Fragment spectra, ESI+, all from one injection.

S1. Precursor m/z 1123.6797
[509.2239,3%]
[681.3987,1%]
[843.3788,70%]
[844.4363,30%]
[845.4567,9%]
[846.3917,2%]
[863.4929,3%]
[864.6064,1%]
[898.4174,2%]
[948.5796,1%]
[959.5227,1%]
[994.5283,7%] <C52H73N7NaO11+>
[995.5459,4%] <C53H76N6NaO11+>
[1037.5015,4%]
[1038.5414,3%]
[1061.6409,1%]
[1062.6912,1%]
[1065.5959,100%] <C56H82N8NaO11+>
[1066.6448,53%] <C59H89N5NaO11+>
[1067.6846,5%]
[1095.5752,3%]
[1096.5739,2%]
[1105.6058,23%]
[1106.6423,16%] <C60H89N7NaO11+>
[1107.6755,1%]
Interpretation: Tentatively Aureobasidin A, CCC(C)C1NC(=O)C2CCCN2C(=O)C(Cc2ccccc2)N(C)C(=O)C(Cc2ccccc2)NC(=O)C(C(C)C)N(C)C(=O)C(C(C)CC)OC(=O)C(C(C)(C)O)N(C)C(=O)C(CC(C)C)NC(=O)C(C(C)C)N(C)C1=O or a related isomer (C60H92N8O11, [M+Na]+). This scan alone may not settle the call. (p = 0.67). RT = 3326 s Collision energy 35.
Candidates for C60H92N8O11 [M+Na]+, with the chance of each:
- Aureobasidin A, CCC(C)C1NC(=O)C2CCCN2C(=O)C(Cc2ccccc2)N(C)C(=O)C(Cc2ccccc2)NC(=O)C(C(C)C)N(C)C(=O)C(C(C)CC)OC(=O)C(C(C)(C)O)N(C)C(=O)C(CC(C)C)NC(=O)C(C(C)C)N(C)C1=O, p=0.14
- none of these, p=0.86

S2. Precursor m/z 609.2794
[174.0691,3%]
[192.1382,2%]
[195.0858,14%] <C7H15O6+>
[224.0744,3%]
[236.2193,7%]
[336.1484,3%]
[348.3334,1%]
[365.2107,13%]
[366.2405,2%]
[368.2479,10%]
[380.3653,2%]
[395.2451,3%]
[397.1840,100%] <C20H29O8+>
[398.0583,1%]
[404.3314,2%]
[413.1055,1%]
[434.3115,2%]
[436.2410,13%]
[448.1680,94%]
[560.3347,1%]
[577.2790,24%]
[580.2530,1%]
[591.1926,3%]
[592.2333,4%]
Interpretation: [M+H]+ of C33H40N2O9; best candidate, uncertain: Reserpine, COC(=O)C1C2CC3c4[nH]c5cc(OC)ccc5c4CCN3CC2CC(OC(=O)c2cc(OC)c(OC)c(OC)c2)C1OC. This scan alone may not settle the call. (p = 0.52). RT = 3327 s Collision energy 35.
Candidates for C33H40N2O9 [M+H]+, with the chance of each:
- Reserpine, COC(=O)C1C2CC3c4[nH]c5cc(OC)ccc5c4CCN3CC2CC(OC(=O)c2cc(OC)c(OC)c(OC)c2)C1OC, p=0.52
- Methoserpidine, COC(=O)C1C2CC3c4[nH]c5ccc(OC)cc5c4CCN3CC2CC(OC(=O)c2cc(OC)c(OC)c(OC)c2)C1OC, p=0.15
- none of these, p=0.33

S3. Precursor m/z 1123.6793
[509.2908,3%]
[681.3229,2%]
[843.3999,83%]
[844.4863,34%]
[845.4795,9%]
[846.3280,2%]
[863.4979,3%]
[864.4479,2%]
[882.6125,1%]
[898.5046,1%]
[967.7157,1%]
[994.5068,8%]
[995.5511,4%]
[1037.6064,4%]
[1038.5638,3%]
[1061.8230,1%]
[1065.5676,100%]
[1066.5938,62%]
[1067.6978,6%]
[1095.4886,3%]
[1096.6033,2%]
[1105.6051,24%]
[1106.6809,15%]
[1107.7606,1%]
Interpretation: Ion formula probably C60H92N8NaO11+. This scan alone may not settle the call. Much of the strong signal is not assigned to this ion. RT = 3328 s Collision energy 35.

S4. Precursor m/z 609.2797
[174.1064,3%]
[192.1713,2%]
[195.0405,17%] <C8H7N2O4+>
[196.1867,1%]
[224.1165,3%]
[236.1196,7%]
[237.1799,1%]
[336.1086,2%]
[337.1556,1%]
[348.2059,2%]
[354.1424,1%]
[363.2805,2%]
[365.2175,13%] <C17H33O8+>
[366.2123,4%]
[368.1758,11%]
[369.2967,2%]
[380.1574,1%]
[395.2603,25%] <C26H35O3+>
[397.1374,100%] <C21H21N2O6+>
[398.2446,20%]
[404.1914,2%]
[413.3888,1%]
[434.1697,3%]
[436.0959,13%]
[437.1918,2%]
[448.2452,94%]
[449.2524,20%]
[560.1840,1%]
[577.2772,23%]
[578.2457,7%]
[591.1901,3%]
[592.2656,4%]
[593.1682,1%]
Interpretation: Likely Reserpine, COC(=O)C1C2CC3c4[nH]c5cc(OC)ccc5c4CCN3CC2CC(OC(=O)c2cc(OC)c(OC)c(OC)c2)C1OC or a close isomer (C33H40N2O9, [M+H]+). This scan alone may not settle the call. (p = 0.75). RT = 3328 s Collision energy 35.
Candidates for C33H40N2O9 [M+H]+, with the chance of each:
- Reserpine, COC(=O)C1C2CC3c4[nH]c5cc(OC)ccc5c4CCN3CC2CC(OC(=O)c2cc(OC)c(OC)c(OC)c2)C1OC, p=0.40
- Methoserpidine, COC(=O)C1C2CC3c4[nH]c5ccc(OC)cc5c4CCN3CC2CC(OC(=O)c2cc(OC)c(OC)c(OC)c2)C1OC, p=0.12
- none of these, p=0.48

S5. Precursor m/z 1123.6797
[509.1412,3%]
[681.4437,2%]
[843.4100,57%]
[844.4191,24%]
[845.4241,7%]
[846.5658,2%]
[863.5065,2%]
[864.5374,1%]
[881.3616,1%]
[898.6029,2%]
[948.5626,1%]
[949.5759,1%]
[994.5156,7%]
[995.5957,4%]
[1037.5862,4%]
[1038.5747,3%]
[1061.6418,2%]
[1065.6233,100%] <C58H86N6NaO11+>
[1066.6403,55%] <C59H89N5NaO11+>
[1067.5996,8%]
[1095.5422,3%]
[1096.6184,2%]
[1105.6357,24%]
[1106.6172,14%]
[1107.7458,3%]
Interpretation: Tentatively Aureobasidin A, CCC(C)C1NC(=O)C2CCCN2C(=O)C(Cc2ccccc2)N(C)C(=O)C(Cc2ccccc2)NC(=O)C(C(C)C)N(C)C(=O)C(C(C)CC)OC(=O)C(C(C)(C)O)N(C)C(=O)C(CC(C)C)NC(=O)C(C(C)C)N(C)C1=O or a related isomer (C60H92N8O11, [M+Na]+). This scan alone may not settle the call. (p = 0.67). RT = 3330 s Collision energy 35.
Candidates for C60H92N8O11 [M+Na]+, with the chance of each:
- Aureobasidin A, CCC(C)C1NC(=O)C2CCCN2C(=O)C(Cc2ccccc2)N(C)C(=O)C(Cc2ccccc2)NC(=O)C(C(C)C)N(C)C(=O)C(C(C)CC)OC(=O)C(C(C)(C)O)N(C)C(=O)C(CC(C)C)NC(=O)C(C(C)C)N(C)C1=O, p=0.14
- none of these, p=0.86

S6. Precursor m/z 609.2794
[174.1686,3%]
[192.1243,1%]
[195.0588,15%]
[224.1955,2%]
[236.1034,7%]
[336.1808,2%]
[348.3103,2%]
[365.2923,13%]
[366.3211,1%]
[368.2007,10%] <C26H26NO+>
[395.2582,3%]
[396.4397,12%]
[397.2380,89%] <C25H33O4+>
[398.3483,1%]
[404.1366,1%]
[413.2760,2%]
[434.2957,4%]
[436.0970,12%]
[448.2214,100%]
[560.2718,1%]
[577.2548,25%] <C32H37N2O8+>
[591.1985,2%]
[592.2851,3%]
Interpretation: [M+H]+ of C33H40N2O9; best candidate, uncertain: Reserpine, COC(=O)C1C2CC3c4[nH]c5cc(OC)ccc5c4CCN3CC2CC(OC(=O)c2cc(OC)c(OC)c(OC)c2)C1OC. This scan alone may not settle the call. (p = 0.52). RT = 3330 s Collision energy 35.
Candidates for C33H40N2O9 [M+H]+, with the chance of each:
- Reserpine, COC(=O)C1C2CC3c4[nH]c5cc(OC)ccc5c4CCN3CC2CC(OC(=O)c2cc(OC)c(OC)c(OC)c2)C1OC, p=0.52
- Methoserpidine, COC(=O)C1C2CC3c4[nH]c5ccc(OC)cc5c4CCN3CC2CC(OC(=O)c2cc(OC)c(OC)c(OC)c2)C1OC, p=0.15
- none of these, p=0.33

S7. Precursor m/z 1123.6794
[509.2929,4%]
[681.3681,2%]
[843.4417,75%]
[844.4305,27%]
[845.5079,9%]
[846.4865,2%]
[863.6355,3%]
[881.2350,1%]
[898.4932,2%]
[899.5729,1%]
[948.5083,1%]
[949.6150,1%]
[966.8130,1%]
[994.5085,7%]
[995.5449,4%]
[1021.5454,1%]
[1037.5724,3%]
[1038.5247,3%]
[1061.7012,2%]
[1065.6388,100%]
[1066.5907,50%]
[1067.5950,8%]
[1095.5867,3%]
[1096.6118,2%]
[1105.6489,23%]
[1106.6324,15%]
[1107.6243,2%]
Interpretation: Ion formula probably C60H92N8NaO11+. This scan alone may not settle the call. RT = 3331 s Collision energy 35.

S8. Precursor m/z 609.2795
[174.1794,3%]
[192.1586,2%]
[195.0608,17%] <C5H11N2O6+>
[196.1008,2%]
[215.2170,2%]
[224.2686,3%]
[236.1043,9%]
[334.2128,1%]
[336.2869,1%]
[337.2045,1%]
[348.2636,2%]
[354.2992,1%]
[355.2650,1%]
[363.2140,3%]
[365.1999,18%] <C26H25N2+>
[366.1901,4%]
[368.2108,12%]
[369.3115,2%]
[380.3157,2%]
[395.2686,28%] <C25H35N2O2+>
[396.3765,11%]
[397.2721,97%]
[398.2703,21%] <C25H36NO3+>
[404.2313,2%]
[413.2220,2%]
[434.1743,2%]
[435.5353,2%]
[436.1423,13%] <C24H22NO7+>
[437.2933,3%]
[448.2286,100%]
[449.1909,24%] <C22H29N2O8+>
[577.2881,22%]
[578.3608,9%]
[591.2171,3%]
[592.2429,4%]
Interpretation: [M+H]+ of C33H40N2O9; best candidate, uncertain: Reserpine, COC(=O)C1C2CC3c4[nH]c5cc(OC)ccc5c4CCN3CC2CC(OC(=O)c2cc(OC)c(OC)c(OC)c2)C1OC. This scan alone may not settle the call. (p = 0.52). RT = 3331 s Collision energy 35.
Candidates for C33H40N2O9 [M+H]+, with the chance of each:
- Reserpine, COC(=O)C1C2CC3c4[nH]c5cc(OC)ccc5c4CCN3CC2CC(OC(=O)c2cc(OC)c(OC)c(OC)c2)C1OC, p=0.52
- Methoserpidine, COC(=O)C1C2CC3c4[nH]c5ccc(OC)cc5c4CCN3CC2CC(OC(=O)c2cc(OC)c(OC)c(OC)c2)C1OC, p=0.15
- none of these, p=0.33

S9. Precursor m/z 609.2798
[174.0398,3%]
[192.1445,2%]
[195.1228,17%] <C8H19O5+>
[196.1009,2%]
[224.2351,2%]
[236.1519,8%]
[336.2003,2%]
[337.2906,2%]
[348.1682,2%]
[355.1614,1%]
[363.2424,2%]
[364.4160,1%]
[365.2877,13%]
[366.2937,4%]
[368.1589,11%]
[369.2771,2%]
[380.2673,2%]
[395.2863,24%]
[397.1536,100%]
[398.2393,21%]
[404.1517,2%]
[413.2573,1%]
[434.2419,3%]
[436.1089,16%]
[437.2227,2%]
[448.1888,90%] <C30H26NO3+>
[449.2659,20%]
[560.1996,1%]
[577.2735,21%]
[578.2736,7%]
[591.2305,3%]
[592.2087,3%]
Interpretation: Ion formula probably C33H41N2O9+. This scan alone may not settle the call. (p = 0.73). RT = 3333 s Collision energy 35.
Candidates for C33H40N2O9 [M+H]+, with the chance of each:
- Methoserpidine, COC(=O)C1C2CC3c4[nH]c5ccc(OC)cc5c4CCN3CC2CC(OC(=O)c2cc(OC)c(OC)c(OC)c2)C1OC, p=0.29
- Reserpine, COC(=O)C1C2CC3c4[nH]c5cc(OC)ccc5c4CCN3CC2CC(OC(=O)c2cc(OC)c(OC)c(OC)c2)C1OC, p=0.07
- none of these, p=0.64

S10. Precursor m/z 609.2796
[174.1219,4%]
[192.0618,2%]
[195.0689,20%]
[196.1782,2%]
[224.2145,3%]
[236.1228,10%]
[237.2497,2%]
[322.1311,1%]
[336.2569,2%]
[337.2212,1%]
[348.1876,3%]
[353.3143,1%]
[363.3015,3%]
[365.1985,14%]
[366.2178,5%]
[368.2061,11%] <C19H30NO6+>
[369.2405,2%]
[380.2692,2%]
[395.2576,28%]
[397.2140,98%]
[398.2235,22%]
[404.1951,2%]
[413.3005,2%]
[434.2111,3%]
[435.4775,2%]
[436.1758,13%] <C25H26NO6+>
[437.2678,3%]
[448.2220,100%]
[449.2294,23%]
[560.2872,2%]
[576.7120,2%]
[577.3326,21%]
[578.3082,7%]
[591.2188,2%]
[592.2137,3%]
[593.2601,1%]
Interpretation: [M+H]+ of C33H40N2O9; best candidate, uncertain: Reserpine, COC(=O)C1C2CC3c4[nH]c5cc(OC)ccc5c4CCN3CC2CC(OC(=O)c2cc(OC)c(OC)c(OC)c2)C1OC. (p = 0.56). RT = 3334 s Collision energy 35.
Candidates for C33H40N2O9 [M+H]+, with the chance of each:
- Reserpine, COC(=O)C1C2CC3c4[nH]c5cc(OC)ccc5c4CCN3CC2CC(OC(=O)c2cc(OC)c(OC)c(OC)c2)C1OC, p=0.56
- Methoserpidine, COC(=O)C1C2CC3c4[nH]c5ccc(OC)cc5c4CCN3CC2CC(OC(=O)c2cc(OC)c(OC)c(OC)c2)C1OC, p=0.19
- none of these, p=0.25

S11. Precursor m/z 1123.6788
[509.3350,2%]
[843.4677,45%]
[844.4460,20%]
[845.4867,5%]
[846.4666,1%]
[863.5225,3%]
[864.4938,2%]
[881.4900,1%]
[898.5231,3%]
[994.5215,8%] <C52H73N7NaO11+>
[995.5477,5%]
[1037.5984,5%]
[1038.6201,3%]
[1061.7054,1%]
[1065.6487,100%]
[1066.6204,53%] <C57H85N7NaO11+>
[1067.6372,6%]
[1095.5723,3%]
[1096.5951,3%]
[1105.6372,24%]
[1106.5743,15%]
[1107.5143,3%]
Interpretation: Ion formula probably C60H92N8NaO11+. This scan alone may not settle the call. (p = 0.70). RT = 3336 s Collision energy 35.

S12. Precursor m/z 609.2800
[174.0327,3%]
[192.1788,2%]
[195.0395,18%] <C8H7N2O4+>
[196.2343,2%]
[224.1384,3%]
[236.1026,8%]
[288.2181,1%]
[322.2745,1%]
[336.2079,2%]
[337.2015,2%]
[348.2363,2%]
[353.2261,1%]
[354.2110,2%]
[355.0939,2%]
[363.1947,2%]
[365.2940,11%] <C25H37N2+>
[366.2977,4%]
[368.2115,11%]
[369.2581,2%]
[380.3262,1%]
[395.2435,23%] <C22H35O6+>
[397.2180,100%]
[398.2153,21%]
[404.2003,2%]
[413.1915,2%]
[434.2339,3%]
[435.4415,1%]
[436.1678,12%]
[437.2886,1%]
[448.1832,88%]
[449.2264,21%]
[577.2737,20%]
[578.3260,7%]
[579.9904,1%]
[591.2263,3%]
[592.3094,3%]
Interpretation: Ion formula probably C33H41N2O9+. (p = 0.52). RT = 3336 s Collision energy 35.

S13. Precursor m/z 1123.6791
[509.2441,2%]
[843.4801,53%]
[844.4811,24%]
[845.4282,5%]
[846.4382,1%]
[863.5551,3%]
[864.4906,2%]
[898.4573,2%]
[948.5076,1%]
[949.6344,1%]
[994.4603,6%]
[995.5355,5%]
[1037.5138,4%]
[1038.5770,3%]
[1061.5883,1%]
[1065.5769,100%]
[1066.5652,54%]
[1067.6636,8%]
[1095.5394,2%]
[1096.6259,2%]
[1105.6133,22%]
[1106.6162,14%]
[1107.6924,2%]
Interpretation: Ion formula probably C60H92N8NaO11+. This scan alone may not settle the call. Much of the strong signal is not assigned to this ion. RT = 3337 s Collision energy 35.

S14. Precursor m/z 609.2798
[174.0516,3%]
[192.1587,2%]
[195.1748,14%] <C13H23O+>
[224.2018,2%]
[236.1017,7%]
[336.2245,2%]
[337.2357,1%]
[348.0507,2%]
[353.2375,1%]
[354.1940,1%]
[365.1167,11%] <C20H17N2O5+>
[366.2026,1%]
[368.2039,8%]
[380.3295,2%]
[395.2777,3%]
[397.1486,100%] <C19H25O9+>
[398.0357,2%]
[404.1464,1%]
[413.2542,2%]
[434.2487,2%]
[436.2448,11%]
[448.1737,88%] <C26H26NO6+>
[577.2329,21%]
[591.2590,3%]
[592.1949,3%]
Interpretation: Tentatively Methoserpidine, COC(=O)C1C2CC3c4[nH]c5ccc(OC)cc5c4CCN3CC2CC(OC(=O)c2cc(OC)c(OC)c(OC)c2)C1OC or a related isomer (C33H40N2O9, [M+H]+). This scan alone may not settle the call. (p = 0.51). RT = 3338 s Collision energy 35.
Candidates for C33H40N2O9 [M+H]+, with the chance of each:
- Reserpine, COC(=O)C1C2CC3c4[nH]c5cc(OC)ccc5c4CCN3CC2CC(OC(=O)c2cc(OC)c(OC)c(OC)c2)C1OC, p=0.30
- Methoserpidine, COC(=O)C1C2CC3c4[nH]c5ccc(OC)cc5c4CCN3CC2CC(OC(=O)c2cc(OC)c(OC)c(OC)c2)C1OC, p=0.17
- none of these, p=0.53

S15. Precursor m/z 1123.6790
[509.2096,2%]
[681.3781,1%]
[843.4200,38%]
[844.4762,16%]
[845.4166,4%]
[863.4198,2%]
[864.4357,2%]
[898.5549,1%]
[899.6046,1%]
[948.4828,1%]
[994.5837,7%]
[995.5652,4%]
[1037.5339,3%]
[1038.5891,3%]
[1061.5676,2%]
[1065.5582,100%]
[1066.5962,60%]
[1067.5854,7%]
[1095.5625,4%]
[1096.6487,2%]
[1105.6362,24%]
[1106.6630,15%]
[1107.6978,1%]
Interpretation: Ion formula probably C60H92N8NaO11+. This scan alone may not settle the call. Much of the strong signal is not assigned to this ion. RT = 3339 s Collision energy 35.

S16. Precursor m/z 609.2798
[174.1405,3%]
[192.1307,2%]
[195.0502,16%] <C6H11O7+>
[224.2540,2%]
[236.1072,8%] <C16H14NO+>
[333.2757,1%]
[336.1777,2%]
[348.1165,3%]
[354.2167,1%]
[365.1994,12%]
[366.2545,2%]
[368.1926,12%] <C15H30NO9+>
[380.2201,2%]
[395.2173,3%]
[397.1915,100%]
[404.1911,2%]
[413.2893,2%]
[434.2418,3%]
[436.1739,13%] <C25H26NO6+>
[448.1785,99%] <C26H26NO6+>
[577.2092,28%]
[591.3482,3%]
[592.2669,3%]
Interpretation: [M+H]+ of C33H40N2O9; best candidate, uncertain: Reserpine, COC(=O)C1C2CC3c4[nH]c5cc(OC)ccc5c4CCN3CC2CC(OC(=O)c2cc(OC)c(OC)c(OC)c2)C1OC. This scan alone may not settle the call. (p = 0.55). RT = 3339 s Collision energy 35.
Candidates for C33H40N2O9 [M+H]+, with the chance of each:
- Reserpine, COC(=O)C1C2CC3c4[nH]c5cc(OC)ccc5c4CCN3CC2CC(OC(=O)c2cc(OC)c(OC)c(OC)c2)C1OC, p=0.55
- Methoserpidine, COC(=O)C1C2CC3c4[nH]c5ccc(OC)cc5c4CCN3CC2CC(OC(=O)c2cc(OC)c(OC)c(OC)c2)C1OC, p=0.09
- none of these, p=0.36

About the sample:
Organism listed for the study: Cucurbita maxima
Mass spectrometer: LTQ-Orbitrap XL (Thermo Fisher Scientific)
Sample metadata: tissue: fruit; isolate: KDRI2022_SE67_CM0001; treatment: raw
Title: LC-MS analysis of boiled squash
Repository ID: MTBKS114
